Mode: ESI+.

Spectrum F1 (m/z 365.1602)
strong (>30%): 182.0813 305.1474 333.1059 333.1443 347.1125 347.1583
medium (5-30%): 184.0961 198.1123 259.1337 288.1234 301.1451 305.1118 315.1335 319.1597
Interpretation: Likely metal adduct ion. It comes off at 268 s.

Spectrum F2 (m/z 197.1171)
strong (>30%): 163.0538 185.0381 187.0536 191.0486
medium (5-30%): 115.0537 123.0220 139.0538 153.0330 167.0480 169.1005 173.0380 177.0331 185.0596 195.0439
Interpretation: Not annotated. It comes off at 269 s.

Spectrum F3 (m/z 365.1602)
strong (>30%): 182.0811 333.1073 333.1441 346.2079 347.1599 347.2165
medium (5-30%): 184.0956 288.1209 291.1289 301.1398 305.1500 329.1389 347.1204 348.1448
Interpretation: Mass differences fit 2 H2O to 329.1389. It comes off at 270 s.

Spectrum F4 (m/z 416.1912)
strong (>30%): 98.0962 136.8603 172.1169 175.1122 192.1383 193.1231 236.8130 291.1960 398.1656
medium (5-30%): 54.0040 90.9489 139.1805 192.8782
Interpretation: Tentative composition C19H30NO9+. Another ion of the same compound would help confirm this. It comes off at 300 s.

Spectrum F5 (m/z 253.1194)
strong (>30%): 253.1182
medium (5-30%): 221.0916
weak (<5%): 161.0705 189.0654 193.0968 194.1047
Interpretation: Mass differences fit CH4O to 221.0916, C2H4O2 to 193.0968. It comes off at 309 s.

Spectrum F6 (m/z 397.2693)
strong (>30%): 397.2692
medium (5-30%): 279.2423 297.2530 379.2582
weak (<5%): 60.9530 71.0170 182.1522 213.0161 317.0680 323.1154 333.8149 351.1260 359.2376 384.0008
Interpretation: Tentative composition C21H37N2O5+. It comes off at 322 s.
Annotated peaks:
- m/z 397.2692 C21H37N2O5+ precursor
- m/z 379.2582 C21H35N2O4+
- m/z 297.2530 C17H33N2O2+
- m/z 279.2423 C17H31N2O+

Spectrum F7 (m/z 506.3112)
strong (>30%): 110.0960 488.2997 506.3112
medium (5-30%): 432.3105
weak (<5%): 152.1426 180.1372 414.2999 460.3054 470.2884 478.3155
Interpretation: Tentative composition C28H44NO7+. It comes off at 325 s.
Annotated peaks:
- m/z 506.3112 C28H44NO7+ precursor
- m/z 488.2997 C28H42NO6+
- m/z 478.3155 C27H44NO6+
- m/z 470.2884 C28H40NO5+
- m/z 110.0960 C7H12N+

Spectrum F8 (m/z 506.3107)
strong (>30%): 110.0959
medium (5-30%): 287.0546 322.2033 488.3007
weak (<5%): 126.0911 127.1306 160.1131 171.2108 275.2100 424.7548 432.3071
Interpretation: Tentative composition C28H44NO7+. It comes off at 339 s.
Annotated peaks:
- m/z 110.0959 C7H12N+

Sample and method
Source given for the study: environmental samples
Instrument: LTQ Orbitrap Elite
Extract: PPL solid-phase extraction
Method: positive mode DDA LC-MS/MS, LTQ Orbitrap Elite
Setting: coastal pier, diel sampling
Material: seawater dissolved organic matter
Data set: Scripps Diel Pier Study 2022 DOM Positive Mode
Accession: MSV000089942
